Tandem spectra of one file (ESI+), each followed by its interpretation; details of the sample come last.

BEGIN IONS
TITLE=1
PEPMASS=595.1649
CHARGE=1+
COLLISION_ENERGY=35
286.1231 20
301.0776 999 C9H17O11+
433.1659 25
463.0422 335
END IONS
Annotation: Tentative composition C27H31O15+. Observed at 46.7 min.

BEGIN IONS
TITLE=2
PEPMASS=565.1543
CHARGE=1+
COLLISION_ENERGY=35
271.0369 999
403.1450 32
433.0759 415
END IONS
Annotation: Tentative composition C26H29O14+. A better scan would help confirm this. Observed at 45.9 min.

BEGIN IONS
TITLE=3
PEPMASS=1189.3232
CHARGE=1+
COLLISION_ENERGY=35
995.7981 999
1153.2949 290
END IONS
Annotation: Tentative composition C54H61O30+. A better scan would help confirm this. Some main peaks are unassigned, so the spectrum may be mixed. Observed at 46.8 min.

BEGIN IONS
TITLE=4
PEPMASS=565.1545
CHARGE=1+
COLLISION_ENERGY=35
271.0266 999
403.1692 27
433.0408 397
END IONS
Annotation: Tentative composition C26H29O14+. A better scan would help confirm this. Some main peaks are unassigned, so the spectrum may be mixed. Observed at 46.3 min.

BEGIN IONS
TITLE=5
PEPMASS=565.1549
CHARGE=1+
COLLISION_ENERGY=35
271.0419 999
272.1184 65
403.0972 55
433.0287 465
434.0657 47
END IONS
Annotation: Tentative composition C26H29O14+. A better scan would help confirm this. Some main peaks are unassigned, so the spectrum may be mixed. Observed at 46.5 min.

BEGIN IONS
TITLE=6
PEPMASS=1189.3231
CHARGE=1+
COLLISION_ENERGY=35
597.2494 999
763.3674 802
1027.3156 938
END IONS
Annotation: Tentative composition C54H61O30+. Observed at 46.9 min.

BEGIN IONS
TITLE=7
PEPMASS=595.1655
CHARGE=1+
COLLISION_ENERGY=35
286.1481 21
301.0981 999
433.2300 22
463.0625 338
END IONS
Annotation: The ion is C27H31O15+. A better scan would help confirm this. Some main peaks are unassigned, so the spectrum may be mixed. Observed at 46.3 min.

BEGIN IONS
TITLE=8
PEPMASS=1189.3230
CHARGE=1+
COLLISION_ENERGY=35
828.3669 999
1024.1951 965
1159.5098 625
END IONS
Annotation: Tentative composition C54H61O30+. A better scan would help confirm this. Observed at 46.8 min.

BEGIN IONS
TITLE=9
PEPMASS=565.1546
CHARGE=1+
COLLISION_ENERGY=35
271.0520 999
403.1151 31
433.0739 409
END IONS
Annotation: Tentative composition C26H29O14+. A better scan would help confirm this. Observed at 46.3 min.

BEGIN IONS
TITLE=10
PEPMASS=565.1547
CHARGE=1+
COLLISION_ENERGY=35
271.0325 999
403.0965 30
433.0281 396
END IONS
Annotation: Tentative composition C26H29O14+. A better scan would help confirm this. Some main peaks are unassigned, so the spectrum may be mixed. Observed at 46.7 min.

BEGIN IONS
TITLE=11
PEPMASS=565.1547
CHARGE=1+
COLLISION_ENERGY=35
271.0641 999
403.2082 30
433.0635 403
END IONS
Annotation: Tentative composition C26H29O14+. A better scan would help confirm this. Observed at 46.7 min.

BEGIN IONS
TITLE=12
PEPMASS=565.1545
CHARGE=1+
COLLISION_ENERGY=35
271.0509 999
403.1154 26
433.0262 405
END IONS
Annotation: Tentative composition C26H29O14+. A better scan would help confirm this. Some main peaks are unassigned, so the spectrum may be mixed. Observed at 46.3 min.

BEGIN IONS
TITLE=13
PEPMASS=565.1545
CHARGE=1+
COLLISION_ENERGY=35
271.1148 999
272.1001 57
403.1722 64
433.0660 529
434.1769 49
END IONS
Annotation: Tentative composition C26H29O14+. A better scan would help confirm this. Some main peaks are unassigned, so the spectrum may be mixed. Observed at 46.1 min.

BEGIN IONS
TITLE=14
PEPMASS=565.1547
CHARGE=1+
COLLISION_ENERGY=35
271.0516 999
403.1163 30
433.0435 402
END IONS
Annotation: Tentative composition C26H29O14+. A better scan would help confirm this. Observed at 46.7 min.

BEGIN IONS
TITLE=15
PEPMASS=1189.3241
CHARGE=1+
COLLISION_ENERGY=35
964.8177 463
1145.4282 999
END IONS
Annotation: Tentative composition C54H61O30+. A better scan would help confirm this. Some main peaks are unassigned, so the spectrum may be mixed. Observed at 46.4 min.

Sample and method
Listed for the study as a whole: Petroselinum crispum, blank sample
MS platform: LTQ-FT (Thermo Fisher Scientific)
This injection: tissue: shoot; organism: Petroselinum crispum; treatment: greenhouse grown, 15N labeled; cultivar: Paramount
Title: LC-MS analysis of parsley
